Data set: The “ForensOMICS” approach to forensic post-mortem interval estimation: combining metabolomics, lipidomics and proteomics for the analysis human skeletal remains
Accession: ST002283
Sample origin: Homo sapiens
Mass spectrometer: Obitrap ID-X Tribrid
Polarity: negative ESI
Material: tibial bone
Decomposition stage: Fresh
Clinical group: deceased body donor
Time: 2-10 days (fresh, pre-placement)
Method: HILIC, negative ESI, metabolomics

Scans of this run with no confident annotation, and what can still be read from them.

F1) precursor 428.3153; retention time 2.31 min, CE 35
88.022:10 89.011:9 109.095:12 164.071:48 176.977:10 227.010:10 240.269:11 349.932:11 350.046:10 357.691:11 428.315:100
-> Ion formula C27H42NO3-; adduct and structure open. A better scan would help confirm this.

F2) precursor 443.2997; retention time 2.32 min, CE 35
69.034:80[C4H5O-] 93.937:9 102.956:16 110.975:12 113.024:100[C5H5O3-] 131.035:12[C5H7O4-] 141.118:8 151.013:8 166.084:9 188.043:8 206.166:9 255.232:33[C16H31O2-] 263.198:8[C17H27O2-] 311.135:9 443.300:15[C24H43O7- precursor]
-> Tentative composition C24H43O7-.

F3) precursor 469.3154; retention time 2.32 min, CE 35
69.034:73[C4H5O-] 84.968:7 112.985:14 113.024:100[C5H5O3-] 131.034:7[C5H7O4-] 225.998:8 254.111:8 281.247:39[C18H33O2-] 333.072:19 423.121:19 464.908:7 469.316:31[C26H45O7- precursor]
-> Tentative composition C26H45O7-.

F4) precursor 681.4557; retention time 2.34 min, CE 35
111.081:10[C7H11O-] 125.096:14[C8H13O-] 167.943:3 173.081:8[C8H13O4-] 187.096:11[C9H15O4-] 193.086:3[C11H13O3-] 231.813:3 255.230:3[C16H31O2-] 261.133:4[C12H21O6-] 281.246:18[C18H33O2-] 294.150:3 357.023:3 417.210:4[C20H33O9-] 455.558:3 458.323:3 588.117:3 681.455:100[C38H65O10- precursor]
-> Tentative composition C38H65O10-.

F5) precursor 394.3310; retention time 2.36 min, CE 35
99.993:18 101.021:18 130.087:80[C6H12NO2-] 252.883:21 394.331:100[C24H44NO3- precursor]
-> Ion C24H44NO3-, likely [M-H]- of C24H45NO3; structure open. The spectrum may be mixed.

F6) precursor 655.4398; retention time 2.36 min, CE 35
97.065:4[C6H9O-] 111.081:14[C7H11O-] 116.037:2 125.097:13[C8H13O-] 151.022:3 173.081:11[C8H13O4-] 187.097:13[C9H15O4-] 229.108:3[C11H17O5-] 247.118:4[C11H19O6-] 253.216:3[C16H29O2-] 255.232:22[C16H31O2-] 261.134:4[C12H21O6-] 277.180:4[C17H25O3-] 323.257:5[C20H35O3-] 417.212:7[C20H33O9-] 485.350:3[C27H49O7-] 499.364:5[C28H51O7-] 655.442:100[C36H63O10- precursor]
-> Tentative composition C36H63O10-.

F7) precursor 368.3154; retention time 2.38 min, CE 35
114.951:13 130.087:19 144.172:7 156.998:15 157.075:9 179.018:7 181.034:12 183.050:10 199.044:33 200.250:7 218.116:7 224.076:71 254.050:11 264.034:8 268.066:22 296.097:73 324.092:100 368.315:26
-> Ion formula C22H42NO3-; adduct and structure open. A better scan would help confirm this. Some main peaks are unassigned, so the spectrum may be mixed. The spectrum may be mixed.

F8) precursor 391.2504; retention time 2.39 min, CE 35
186.928:13 254.915:6 283.263:100[C18H35O2-] 391.251:56[C20H39O5S- precursor]
-> Ion C20H39O5S-, likely [M-H]- of C20H40O5S; structure open.
Chance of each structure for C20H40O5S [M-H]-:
- 2-octadecanoyloxyethanesulfonic acid, CCCCCCCCCCCCCCCCCC(=O)OCCS(=O)(=O)O (31%)
- something else (69%)

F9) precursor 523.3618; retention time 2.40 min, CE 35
125.096:66[C8H13O-] 187.097:39[C9H15O4-] 243.122:18[C12H19O5-] 261.133:27[C12H21O6-] 279.232:100[C18H31O2-] 281.246:5[C18H33O2-] 391.232:4 454.297:4 523.362:98[C30H51O7- precursor]
-> Tentative composition C30H51O7-.

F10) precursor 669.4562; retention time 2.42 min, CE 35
97.065:2[C6H9O-] 125.097:29[C8H13O-] 187.097:26[C9H15O4-] 243.123:6[C12H19O5-] 255.232:23[C16H31O2-] 261.133:10[C12H21O6-] 431.227:7[C21H35O9-] 499.363:9[C28H51O7-] 669.456:100[C37H65O10- precursor]
-> Tentative composition C37H65O10-.

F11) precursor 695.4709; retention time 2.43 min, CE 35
97.065:2[C6H9O-] 115.076:2[C6H11O2-] 123.081:1[C8H11O-] 125.096:28[C8H13O-] 187.097:21[C9H15O4-] 243.122:4[C12H19O5-] 255.232:2[C16H31O2-] 261.133:8[C12H21O6-] 281.247:26[C18H33O2-] 431.226:7[C21H35O9-] 525.377:11[C30H53O7-] 695.471:100[C39H67O10- precursor]
-> Tentative composition C39H67O10-.

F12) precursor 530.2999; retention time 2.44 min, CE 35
82.970:7 84.009:16[C3H2NO2-] 101.875:7 177.037:8 192.833:8 255.232:100[C16H31O2-] 302.253:8 310.165:10 316.384:8 345.932:9 349.023:8 480.308:86
-> Likely the lipid LPC 16:0 (C24H50NO7P, [M+Cl]-). The spectrum may be mixed.

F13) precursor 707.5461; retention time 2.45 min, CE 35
123.957:13 171.103:16[C9H15O3-] 223.828:13 303.234:100[C20H31O2-] 349.174:14 460.262:13 532.470:14 613.536:14
-> Tentative composition C42H75O8-. The spectrum may be mixed.

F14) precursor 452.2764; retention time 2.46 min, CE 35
67.069:6 74.905:5 78.032:6 87.878:5 140.167:5 181.894:6 193.206:5 244.036:6 255.232:100[C16H31O2-] 345.371:6 452.276:51[C21H43NO7P- precursor]
-> Tentative composition C21H43NO7P-.

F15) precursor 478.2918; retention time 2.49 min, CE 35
75.057:11 78.958:34[O3P-] 82.037:11 87.008:100[C3H3O3-] 111.045:9[C6H7O2-] 115.836:9 123.081:32[C8H11O-] 149.033:10 195.064:9[C10H11O4-] 226.956:11 230.938:9 267.319:9 282.250:39 435.345:52
-> Ion C23H45NO7P-, likely [M-H]- of C23H46NO7P; structure open. Likely class: Glycerophospholipids. A better scan would help confirm this.

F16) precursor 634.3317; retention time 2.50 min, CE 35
112.985:100[C2H2NaO4-] 243.293:10 345.394:10 459.137:11 579.936:10
-> Tentative composition C28H54NNaO11P-. Another ion of the same compound would help confirm this.

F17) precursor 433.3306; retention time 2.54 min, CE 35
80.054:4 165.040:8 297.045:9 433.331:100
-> Tentative composition C27H45O4-. A better scan would help confirm this.

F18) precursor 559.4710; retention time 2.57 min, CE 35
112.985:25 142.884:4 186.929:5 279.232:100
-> Possibly a dimer of the ion at 279.232. Tentative formulas, best first: C36H63O4- (score 0.18, explains 34%). The spectrum may be mixed.

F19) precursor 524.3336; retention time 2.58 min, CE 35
78.959:7[O3P-] 168.042:4[C4H11NO4P-] 224.068:11[C7H15NO5P-] 239.237:7[C16H31O-] 464.313:100[C23H47NO6P- (C2H4O2 lost)]
-> Ion C25H51NO8P-, likely [M+HCOO]- of C24H50NO6P; structure open.

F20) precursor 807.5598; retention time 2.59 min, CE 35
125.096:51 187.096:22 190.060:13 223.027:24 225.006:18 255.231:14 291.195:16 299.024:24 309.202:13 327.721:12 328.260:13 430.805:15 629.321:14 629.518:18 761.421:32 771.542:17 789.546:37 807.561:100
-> Mass differences fit H2O to 789.546, 2 H2O to 771.542.

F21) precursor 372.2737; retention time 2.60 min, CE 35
89.042:29 271.332:18 326.269:100[C19H36NO3- (CH2O2 lost)] 331.924:18
-> Tentative composition C20H38NO5-.

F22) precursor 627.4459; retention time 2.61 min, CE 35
111.081:36[C7H11O-] 125.096:43[C8H13O-] 128.994:11 145.086:12[C7H13O3-] 187.097:10[C9H15O4-] 202.082:11 255.232:37[C16H31O2-] 282.995:11 342.816:10 389.217:21[C19H33O8-] 474.162:10 485.347:14[C27H49O7-] 499.363:14[C28H51O7-] 627.446:100[C35H63O9- precursor]
-> Tentative composition C35H63O9-.

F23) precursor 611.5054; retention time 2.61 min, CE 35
125.096:5[C8H13O-] 189.140:4 210.234:4 279.232:100[C18H31O2-] 403.089:5 499.363:5 565.378:5
-> Ion C40H67O4-, likely [M-H]- of C40H68O4; structure open. Likely class: Fatty Acyls. A better scan would help confirm this.
Chance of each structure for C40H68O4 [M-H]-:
- CCCCCC=CCC=CCC=CC(CCCCCCCC(=O)O)OC(=O)CCCCCCCC=CCC=CCCCCC (26%)
- CCCCCC=CCC=CCCCCCCCC(=O)OCC=CCOC(=O)CCCCCCCC=CCC=CCCCCC (4%)
- CCC=CCC=CCC=CCC=CCCCCCCCCC(=O)OC(C=CCCCCCCCC)CCCCCCC(=O)O (3%)
- something else (67%)

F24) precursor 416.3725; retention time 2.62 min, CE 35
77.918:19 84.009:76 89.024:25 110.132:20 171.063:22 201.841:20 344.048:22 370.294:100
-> No annotation.

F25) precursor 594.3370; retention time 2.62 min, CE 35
92.122:12 112.985:100[C2H2NaO4-] 125.096:30[C8H13O-] 150.969:11 160.173:12 209.079:14 223.227:12 226.936:12 278.164:14 281.248:30 282.250:38 298.279:13 325.087:14 526.383:20 548.364:66 554.130:12 569.581:13
-> Tentative composition C26H54NNaO10P-. Another ion of the same compound would help confirm this.
